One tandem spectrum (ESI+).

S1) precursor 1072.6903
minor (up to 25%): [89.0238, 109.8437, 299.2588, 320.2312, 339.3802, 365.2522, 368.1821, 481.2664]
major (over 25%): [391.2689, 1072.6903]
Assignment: Ion C54H95N7NaO13+, likely [M+Na]+ of C54H95N7O13; structure open. Likely class: Peptidomimetics. Confidence 0.85. It comes off at 6.0 min.
Peak formulas, by exact mass: m/z 1072.6903 C54H95N7NaO13+ (precursor) | m/z 299.2588 C18H35O3+ | m/z 89.0238 C3H5O3+
Candidates for C54H95N7O13 [M+Na]+, with the chance of each: Surfactin D, CC(C)CCCCCCCCCCC1CC(=O)NC(CCC(=O)O)C(=O)NC(CC(C)C)C(=O)NC(CC(C)C)C(=O)NC(C(C)C)C(=O)NC(CC(=O)O)C(=O)NC(CC(C)C)C(=O)NC(CC(C)C)C(=O)O1: 0.12 | CCC(C)CCCCCCCCC1CC(=O)NC(CCC(=O)OC)C(=O)NC(CC(C)C)C(=O)NC(CC(C)C)C(=O)NC(C(C)C)C(=O)NC(CC(=O)O)C(=O)NC(CC(C)C)C(=O)NC(CC(C)C)C(=O)O1: 0.06 | CCC(C)C1NC(=O)C(CC(C)C)NC(=O)C(CC(=O)O)NC(=O)C(C(C)C)NC(=O)C(CC(C)C)NC(=O)C(CC(C)C)NC(=O)C(CCC(=O)O)NC(=O)CC(CCCCCCCCCCC(C)C)OC1=O (in silico): 0.05 | CCCCCCCCCCCCCC1CC(=O)NC(CCC(=O)O)C(=O)NC(CC(C)C)C(=O)NC(CC(C)C)C(=O)NC(C(C)C)C(=O)NC(CC(=O)O)C(=O)NC(CC(C)C)C(=O)NC(CC(C)C)C(=O)O1 (in silico): 0.03 | something else: 0.74

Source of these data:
Source: Bacillus subtilis
Mass spectrometer: Q Exactive
Preparation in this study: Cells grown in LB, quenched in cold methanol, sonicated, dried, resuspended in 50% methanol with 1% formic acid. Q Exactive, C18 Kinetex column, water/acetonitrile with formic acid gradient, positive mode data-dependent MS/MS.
Project: Bacillus-Fungus interaction IV
MassIVE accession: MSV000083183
